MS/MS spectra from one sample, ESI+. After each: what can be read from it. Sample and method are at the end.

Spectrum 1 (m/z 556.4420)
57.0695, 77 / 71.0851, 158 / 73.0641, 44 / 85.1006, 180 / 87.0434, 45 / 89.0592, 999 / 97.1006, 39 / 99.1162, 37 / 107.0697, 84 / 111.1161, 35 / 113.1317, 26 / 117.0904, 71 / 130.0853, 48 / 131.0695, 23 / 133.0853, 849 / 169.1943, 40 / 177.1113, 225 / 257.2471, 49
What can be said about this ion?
Tentatively Octaethylene glycol monododecyl ether, CCCCCCCCCCCCOCCOCCOCCOCCOCCOCCOCCOCCO or a related isomer (C28H58O9, [M+NH4]+). Class: Organooxygen compounds. It comes off at 10.1 min.
Assigned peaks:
  m/z 57.0695 C4H9+
  m/z 71.0851 C5H11+
  m/z 73.0641 C4H9O+
  m/z 85.1006 C6H13+
  m/z 87.0434 C4H7O2+
  m/z 89.0592 C4H9O2+
  m/z 107.0697 C4H11O3+
  m/z 117.0904 C6H13O2+
  m/z 133.0853 C6H13O3+
  m/z 177.1113 C8H17O4+
  m/z 257.2471 C16H33O2+
Candidates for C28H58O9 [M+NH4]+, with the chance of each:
  Octaethylene glycol monododecyl ether, CCCCCCCCCCCCOCCOCCOCCOCCOCCOCCOCCOCCO 57%
  something else 43%

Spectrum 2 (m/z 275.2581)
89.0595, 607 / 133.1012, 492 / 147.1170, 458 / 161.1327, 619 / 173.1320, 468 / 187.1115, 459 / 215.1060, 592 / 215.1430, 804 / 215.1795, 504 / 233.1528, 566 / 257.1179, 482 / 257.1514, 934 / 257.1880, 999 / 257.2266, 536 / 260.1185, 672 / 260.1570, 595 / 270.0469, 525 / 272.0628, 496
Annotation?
Composition C16H35O3+; not identified further. This scan alone may not settle the call. It comes off at 10.2 min.

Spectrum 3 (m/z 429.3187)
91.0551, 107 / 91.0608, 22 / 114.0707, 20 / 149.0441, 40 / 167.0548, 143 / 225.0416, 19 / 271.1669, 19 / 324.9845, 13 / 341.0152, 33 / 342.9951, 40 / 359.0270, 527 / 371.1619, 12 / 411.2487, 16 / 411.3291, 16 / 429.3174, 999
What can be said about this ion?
Composition C22H46NaO6+; not identified further. This ion alone may not settle the call. It comes off at 10.2 min.

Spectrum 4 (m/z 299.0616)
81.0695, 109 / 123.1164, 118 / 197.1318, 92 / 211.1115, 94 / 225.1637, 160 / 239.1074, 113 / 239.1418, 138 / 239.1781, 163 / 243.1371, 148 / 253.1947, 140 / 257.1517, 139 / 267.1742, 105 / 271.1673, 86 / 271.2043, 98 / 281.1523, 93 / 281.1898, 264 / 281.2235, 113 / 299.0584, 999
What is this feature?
Small ions: 81.0695 C6H9+. It comes off at 10.2 min.

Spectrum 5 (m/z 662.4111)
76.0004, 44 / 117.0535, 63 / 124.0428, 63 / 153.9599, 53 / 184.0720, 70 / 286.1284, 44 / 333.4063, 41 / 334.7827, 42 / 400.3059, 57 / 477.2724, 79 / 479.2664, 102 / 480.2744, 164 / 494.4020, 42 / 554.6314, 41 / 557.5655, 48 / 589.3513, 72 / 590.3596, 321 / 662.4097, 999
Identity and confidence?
Composition C33H60NO12+; not identified further. This scan alone may not settle the call. It comes off at 10.3 min.

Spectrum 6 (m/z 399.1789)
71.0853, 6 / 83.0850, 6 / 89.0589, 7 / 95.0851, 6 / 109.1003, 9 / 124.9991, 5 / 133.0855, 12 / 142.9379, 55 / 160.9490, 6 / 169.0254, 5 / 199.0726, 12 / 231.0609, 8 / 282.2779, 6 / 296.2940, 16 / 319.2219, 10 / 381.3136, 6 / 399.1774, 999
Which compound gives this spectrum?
Neutral losses: SO3 to 319.2219. Small ions: 133.0855 C6H13O3+, 109.1003 C8H13+, 95.0851 C7H11+, 89.0589 C4H9O2+, 83.0850 C6H11+, 71.0853 C5H11+. It comes off at 10.3 min.

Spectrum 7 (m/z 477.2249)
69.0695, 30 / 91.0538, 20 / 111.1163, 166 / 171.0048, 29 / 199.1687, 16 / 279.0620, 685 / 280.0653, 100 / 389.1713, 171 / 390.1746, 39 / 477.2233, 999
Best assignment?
Tentatively CC(C)C(=O)OCC(C)(C)C(OC(=O)c1ccccc1C(=O)OCc1ccccc1)C(C)C or a related isomer (C27H34O6, [M+Na]+). Class: Benzene and substituted derivatives. It comes off at 10.4 min.
Assigned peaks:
  m/z 69.0695 C5H9+
  m/z 111.1163 C8H15+
  m/z 279.0620 C15H12NaO4+ (loss of C12H22O2)
  m/z 389.1713 C23H26NaO4+ (loss of C4H8O2)
  m/z 477.2233 C27H34NaO6+ (precursor)
Candidates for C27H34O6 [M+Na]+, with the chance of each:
  CC(C)C(=O)OCC(C)(C)C(OC(=O)c1ccccc1C(=O)OCc1ccccc1)C(C)C 56%
  CCCC(=O)OCC(C)(C)C(OC(=O)c1ccccc1C(=O)OCc1ccccc1)C(C)C 8%
  CC(C)C(=O)OC(C(C)C)C(C)(C)COC(=O)c1ccccc1C(=O)OCc1ccccc1 (in silico) 3%
  something else 33%

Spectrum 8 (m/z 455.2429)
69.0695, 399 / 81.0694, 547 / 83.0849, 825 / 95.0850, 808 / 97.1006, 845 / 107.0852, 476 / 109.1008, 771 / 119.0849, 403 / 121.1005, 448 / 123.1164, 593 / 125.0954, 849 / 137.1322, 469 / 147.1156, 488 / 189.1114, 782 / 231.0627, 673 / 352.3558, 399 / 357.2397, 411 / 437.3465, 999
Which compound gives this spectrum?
Best ion formula, uncertain: C27H35O6+. This scan alone may not settle the call. It comes off at 10.4 min.
Assigned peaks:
  m/z 69.0695 C5H9+
  m/z 81.0694 C6H9+
  m/z 83.0849 C6H11+
  m/z 95.0850 C7H11+
  m/z 97.1006 C7H13+
  m/z 107.0852 C8H11+
  m/z 109.1008 C8H13+
  m/z 119.0849 C9H11+
  m/z 121.1005 C9H13+
  m/z 123.1164 C9H15+
  m/z 125.0954 C8H13O+
  m/z 137.1322 C10H17+
  m/z 147.1156 C11H15+
  m/z 189.1114 C9H17O4+

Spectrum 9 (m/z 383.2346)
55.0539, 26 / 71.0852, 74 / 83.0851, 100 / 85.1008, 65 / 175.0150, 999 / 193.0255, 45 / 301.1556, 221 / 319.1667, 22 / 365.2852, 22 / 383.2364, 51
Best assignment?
Small ions: 85.1008 C6H13+, 83.0851 C6H11+, 71.0852 C5H11+. Formula candidates: C21H36O4P+ (score 0.41, explains 81%). It comes off at 10.4 min.

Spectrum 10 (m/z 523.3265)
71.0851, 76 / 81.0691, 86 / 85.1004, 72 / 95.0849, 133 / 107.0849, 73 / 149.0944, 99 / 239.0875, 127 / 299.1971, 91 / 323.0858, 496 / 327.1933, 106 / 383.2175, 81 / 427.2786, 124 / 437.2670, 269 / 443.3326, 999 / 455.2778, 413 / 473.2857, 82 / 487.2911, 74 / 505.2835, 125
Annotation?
Best ion formula, uncertain: C29H47O8+. It comes off at 10.5 min.

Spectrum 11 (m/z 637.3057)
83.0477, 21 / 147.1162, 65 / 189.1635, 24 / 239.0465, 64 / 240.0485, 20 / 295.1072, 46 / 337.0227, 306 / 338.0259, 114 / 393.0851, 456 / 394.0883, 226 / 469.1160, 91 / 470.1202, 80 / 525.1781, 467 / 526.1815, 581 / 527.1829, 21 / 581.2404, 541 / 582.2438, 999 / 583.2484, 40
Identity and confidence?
Best ion formula, uncertain: C33H51O8P2+. It comes off at 10.5 min.

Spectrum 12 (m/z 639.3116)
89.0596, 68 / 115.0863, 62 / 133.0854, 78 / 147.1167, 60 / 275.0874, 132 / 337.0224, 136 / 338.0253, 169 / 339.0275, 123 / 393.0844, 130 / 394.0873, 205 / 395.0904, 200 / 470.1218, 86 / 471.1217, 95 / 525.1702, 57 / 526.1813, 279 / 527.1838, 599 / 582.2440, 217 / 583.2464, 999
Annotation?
Best ion formula, uncertain: C33H51O8P2+. The selected precursor is its M+2 isotope peak. It comes off at 10.5 min.

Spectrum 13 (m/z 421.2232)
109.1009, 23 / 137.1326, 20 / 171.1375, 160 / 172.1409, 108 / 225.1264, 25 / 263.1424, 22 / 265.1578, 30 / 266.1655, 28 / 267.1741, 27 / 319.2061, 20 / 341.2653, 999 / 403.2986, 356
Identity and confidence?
Tentatively 2-[2-(2-dodecoxyethoxy)ethoxy]ethyl hydrogen sulfate, CCCCCCCCCCCCOCCOCCOCCOS(=O)(=O)O or a related isomer (C18H38O7S, [M+Na]+). This scan alone may not settle the call. It comes off at 10.6 min.
Assigned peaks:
  m/z 171.1375 C10H19O2+
  m/z 341.2653 C18H38NaO4+ (loss of SO3)
Candidates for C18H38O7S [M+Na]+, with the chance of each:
  2-[2-(2-dodecoxyethoxy)ethoxy]ethyl hydrogen sulfate, CCCCCCCCCCCCOCCOCCOCCOS(=O)(=O)O 58%
  something else 42%

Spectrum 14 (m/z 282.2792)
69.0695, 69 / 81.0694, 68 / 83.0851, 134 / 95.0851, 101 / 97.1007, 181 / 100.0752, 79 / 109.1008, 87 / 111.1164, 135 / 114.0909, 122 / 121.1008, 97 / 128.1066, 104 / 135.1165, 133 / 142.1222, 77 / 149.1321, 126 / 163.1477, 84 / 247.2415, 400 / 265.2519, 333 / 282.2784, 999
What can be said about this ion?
Tentatively the lipid FA 18:1 amide (C18H35NO, [M+H]+). It comes off at 10.6 min.
Assigned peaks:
  m/z 69.0695 C5H9+
  m/z 81.0694 C6H9+
  m/z 83.0851 C6H11+ (loss of C12H25NO)
  m/z 95.0851 C7H11+ (loss of C11H25NO)
  m/z 97.1007 C7H13+ (loss of C11H23NO)
  m/z 100.0752 C5H10NO+ (loss of C13H26)
  m/z 109.1008 C8H13+ (loss of C10H23NO)
  m/z 111.1164 C8H15+ (loss of C10H21NO)
  m/z 114.0909 C6H12NO+ (loss of C12H24)
  m/z 121.1008 C9H13+ (loss of C9H23NO)
  m/z 128.1066 C7H14NO+ (loss of C11H22)
  m/z 135.1165 C10H15+ (loss of C8H21NO)
  m/z 142.1222 C8H16NO+ (loss of C10H20)
  m/z 149.1321 C11H17+ (loss of C7H19NO)
  m/z 247.2415 C18H31+ (loss of H2O + NH3)
  m/z 265.2519 C18H33O+ (loss of NH3)
  m/z 282.2784 C18H36NO+ (precursor)

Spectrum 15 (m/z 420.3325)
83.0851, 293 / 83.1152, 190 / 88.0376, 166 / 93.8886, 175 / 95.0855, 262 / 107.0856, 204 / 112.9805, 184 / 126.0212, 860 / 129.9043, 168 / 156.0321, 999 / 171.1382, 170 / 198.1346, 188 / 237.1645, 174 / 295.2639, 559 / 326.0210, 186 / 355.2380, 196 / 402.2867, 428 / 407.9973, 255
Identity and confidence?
Best ion formula, uncertain: C22H46NO6+. This scan alone may not settle the call. It comes off at 10.6 min.

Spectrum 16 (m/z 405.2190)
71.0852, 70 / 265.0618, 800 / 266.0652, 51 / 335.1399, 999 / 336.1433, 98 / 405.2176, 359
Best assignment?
Ion C23H34O4P+, likely [M+H]+ of C23H33O4P; structure open. Class: Organic phosphoric acids and derivatives. It comes off at 10.6 min.
Assigned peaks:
  m/z 71.0852 C5H11+
  m/z 265.0618 C13H14O4P+ (loss of C10H20)
  m/z 335.1399 C18H24O4P+ (loss of C5H10)
  m/z 405.2176 C23H34O4P+ (precursor)
Candidates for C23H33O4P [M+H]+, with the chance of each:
  CCC(C)(C)c1ccc(OP(=O)(OC)Oc2ccc(C(C)(C)CC)cc2)cc1 (in silico) 17%
  something else 83%

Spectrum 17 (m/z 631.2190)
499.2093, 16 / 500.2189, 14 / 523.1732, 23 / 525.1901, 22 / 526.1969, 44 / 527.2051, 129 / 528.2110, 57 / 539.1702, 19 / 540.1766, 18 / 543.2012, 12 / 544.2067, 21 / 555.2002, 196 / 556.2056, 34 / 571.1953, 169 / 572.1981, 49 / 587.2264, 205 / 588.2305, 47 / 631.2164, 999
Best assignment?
Ion C36H31N4O7+, likely [M+H]+ of C36H30N4O7; structure open. It comes off at 10.6 min.
Assigned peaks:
  m/z 500.2189 C34H30NO3+ (loss of C2HN3O4)
  m/z 539.1702 C33H23N4O4+ (loss of C3H8O3)
  m/z 543.2012 C33H27N4O4+ (loss of C3H4O3)
  m/z 555.2002 C34H27N4O4+ (loss of C2H4O3)
  m/z 571.1953 C34H27N4O5+ (loss of C2H4O2)
  m/z 587.2264 C35H31N4O5+ (loss of CO2)
  m/z 631.2164 C36H31N4O7+ (precursor)
Candidates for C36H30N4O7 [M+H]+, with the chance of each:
  C=CC1=C(C(=O)OC)c2cc3[nH]c(cc4nc(c5c6[nH]c(cc1n2)c(C)c6C(=O)C5C(=O)OC)C(C=CC(=O)O)=C4C)c(C)c3C=C 22%
  something else 78%

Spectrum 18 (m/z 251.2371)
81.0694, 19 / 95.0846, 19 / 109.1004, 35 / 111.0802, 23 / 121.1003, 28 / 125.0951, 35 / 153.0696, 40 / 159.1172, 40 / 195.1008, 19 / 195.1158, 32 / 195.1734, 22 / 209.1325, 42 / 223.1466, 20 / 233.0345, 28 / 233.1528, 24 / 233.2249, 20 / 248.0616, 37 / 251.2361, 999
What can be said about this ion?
Composition C17H31O+; not identified further. This scan alone may not settle the call. It comes off at 10.7 min.

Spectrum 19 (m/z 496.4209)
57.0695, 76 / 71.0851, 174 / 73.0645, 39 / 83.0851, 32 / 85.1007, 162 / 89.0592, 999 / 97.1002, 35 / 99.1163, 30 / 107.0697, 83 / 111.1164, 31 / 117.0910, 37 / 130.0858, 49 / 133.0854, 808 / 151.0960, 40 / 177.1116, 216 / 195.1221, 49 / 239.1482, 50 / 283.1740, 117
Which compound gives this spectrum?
Tentatively 3,6,9,12,15,18-Hexaoxadotriacontan-1-ol, CCCCCCCCCCCCCCOCCOCCOCCOCCOCCOCCO or a related isomer (C26H54O7, [M+NH4]+). Class: Organooxygen compounds. It comes off at 10.7 min.
Assigned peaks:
  m/z 57.0695 C4H9+
  m/z 71.0851 C5H11+
  m/z 85.1007 C6H13+
  m/z 107.0697 C4H11O3+
  m/z 151.0960 C6H15O4+
  m/z 195.1221 C8H19O5+
  m/z 239.1482 C10H23O6+
  m/z 283.1740 C12H27O7+
Candidates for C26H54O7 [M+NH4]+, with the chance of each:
  3,6,9,12,15,18-Hexaoxadotriacontan-1-ol, CCCCCCCCCCCCCCOCCOCCOCCOCCOCCOCCO 35%
  something else 65%

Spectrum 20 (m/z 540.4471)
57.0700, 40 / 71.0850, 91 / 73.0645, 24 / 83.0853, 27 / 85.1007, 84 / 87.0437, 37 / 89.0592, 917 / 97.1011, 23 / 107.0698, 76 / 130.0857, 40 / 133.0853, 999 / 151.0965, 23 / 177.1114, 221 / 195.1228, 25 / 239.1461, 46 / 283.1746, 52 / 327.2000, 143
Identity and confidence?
Tentatively CCCCCCCCCCCCCCOCCOCCOCCOCCOCCOCCOCCO or a related isomer (C28H58O8, [M+NH4]+). Class: Organooxygen compounds. It comes off at 10.7 min.
Assigned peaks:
  m/z 71.0850 C5H11+
  m/z 85.1007 C6H13+
  m/z 107.0698 C4H11O3+
  m/z 283.1746 C12H27O7+
  m/z 327.2000 C14H31O8+
Candidates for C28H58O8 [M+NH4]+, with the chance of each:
  CCCCCCCCCCCCCCOCCOCCOCCOCCOCCOCCOCCO 58%
  something else 42%

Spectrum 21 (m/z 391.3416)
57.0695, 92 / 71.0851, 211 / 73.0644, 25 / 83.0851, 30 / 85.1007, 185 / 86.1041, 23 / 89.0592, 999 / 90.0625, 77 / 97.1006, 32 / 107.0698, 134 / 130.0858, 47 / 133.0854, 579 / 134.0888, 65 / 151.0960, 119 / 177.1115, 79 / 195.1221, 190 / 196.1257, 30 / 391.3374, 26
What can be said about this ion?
Tentatively 2-[2-[2-(2-tetradecoxyethoxy)ethoxy]ethoxy]ethanol, CCCCCCCCCCCCCCOCCOCCOCCOCCO or a related isomer (C22H46O5, [M+H]+). Class: Organooxygen compounds. It comes off at 10.7 min.
Assigned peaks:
  m/z 57.0695 C4H9+
  m/z 71.0851 C5H11+
  m/z 85.1007 C6H13+
  m/z 107.0698 C4H11O3+
  m/z 151.0960 C6H15O4+
  m/z 195.1221 C8H19O5+ (loss of C14H28)
  m/z 391.3374 C22H47O5+ (precursor)
Candidates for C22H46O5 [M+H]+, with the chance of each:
  2-[2-[2-(2-tetradecoxyethoxy)ethoxy]ethoxy]ethanol, CCCCCCCCCCCCCCOCCOCCOCCOCCO 64%
  something else 36%

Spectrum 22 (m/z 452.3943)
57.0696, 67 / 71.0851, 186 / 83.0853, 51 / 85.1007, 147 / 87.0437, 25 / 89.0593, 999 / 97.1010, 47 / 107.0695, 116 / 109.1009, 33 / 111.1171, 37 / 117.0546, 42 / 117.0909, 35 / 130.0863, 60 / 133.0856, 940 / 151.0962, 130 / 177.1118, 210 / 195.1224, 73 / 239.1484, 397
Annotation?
[M+NH4]+ of C24H50O6; probably CCCCCCCCCCCCCCOCCOCCOCCOCCOCCO or a near isomer. Class: Organooxygen compounds. It comes off at 10.7 min.
Assigned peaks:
  m/z 57.0696 C4H9+
  m/z 71.0851 C5H11+
  m/z 83.0853 C6H11+
  m/z 85.1007 C6H13+
  m/z 97.1010 C7H13+
  m/z 107.0695 C4H11O3+
  m/z 117.0546 C5H9O3+
  m/z 151.0962 C6H15O4+
  m/z 195.1224 C8H19O5+
  m/z 239.1484 C10H23O6+
Candidates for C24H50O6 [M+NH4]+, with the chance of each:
  CCCCCCCCCCCCCCOCCOCCOCCOCCOCCO 73%
  something else 27%

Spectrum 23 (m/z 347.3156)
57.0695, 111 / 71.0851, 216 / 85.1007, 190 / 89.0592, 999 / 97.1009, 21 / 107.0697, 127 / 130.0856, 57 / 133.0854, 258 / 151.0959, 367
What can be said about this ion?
[M+H]+ of C20H42O4; probably 2-[2-(2-tetradecoxyethoxy)ethoxy]ethanol, CCCCCCCCCCCCCCOCCOCCOCCO or a near isomer. Class: Organooxygen compounds. It comes off at 10.7 min.
Assigned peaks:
  m/z 57.0695 C4H9+
  m/z 71.0851 C5H11+
  m/z 85.1007 C6H13+
  m/z 107.0697 C4H11O3+
  m/z 151.0959 C6H15O4+ (loss of C14H28)
Candidates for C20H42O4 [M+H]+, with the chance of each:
  2-[2-(2-tetradecoxyethoxy)ethoxy]ethanol, CCCCCCCCCCCCCCOCCOCCOCCO 71%
  something else 29%

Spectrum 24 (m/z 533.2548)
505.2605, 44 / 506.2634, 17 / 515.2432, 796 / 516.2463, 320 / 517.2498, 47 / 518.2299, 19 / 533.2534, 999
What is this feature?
Best ion formula, uncertain: C33H33N4O3+. It comes off at 10.8 min.
Assigned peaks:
  m/z 515.2432 C33H31N4O2+ (loss of H2O)
  m/z 533.2534 C33H33N4O3+ (precursor)

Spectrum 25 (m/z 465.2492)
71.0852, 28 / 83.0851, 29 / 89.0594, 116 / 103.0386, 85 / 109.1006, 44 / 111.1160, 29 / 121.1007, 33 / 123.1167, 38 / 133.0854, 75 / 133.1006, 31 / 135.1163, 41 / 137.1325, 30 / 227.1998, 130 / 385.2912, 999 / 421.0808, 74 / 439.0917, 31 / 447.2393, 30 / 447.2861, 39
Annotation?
Best ion formula, uncertain: C20H42NaO8S+. It comes off at 10.8 min.
Assigned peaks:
  m/z 89.0594 C4H9O2+
  m/z 103.0386 C4H7O3+
  m/z 109.1006 C8H13+
  m/z 133.0854 C6H13O3+
  m/z 135.1163 C10H15+
  m/z 227.1998 C14H27O2+
  m/z 385.2912 C20H42NaO5+ (loss of SO3)

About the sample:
Source given for the study: environmental samples
MS platform: LTQ Orbitrap Elite
Preparation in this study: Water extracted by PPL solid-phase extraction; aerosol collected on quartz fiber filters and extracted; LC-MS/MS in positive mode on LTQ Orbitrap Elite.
Sample metadata: latitude and longitude as deposited: 32.63 N, 117.14 W; material: seawater or river water; method: LC-MS/MS positive mode, LTQ Orbitrap Elite; setting: surf zone; extract: PPL solid-phase extraction
Project: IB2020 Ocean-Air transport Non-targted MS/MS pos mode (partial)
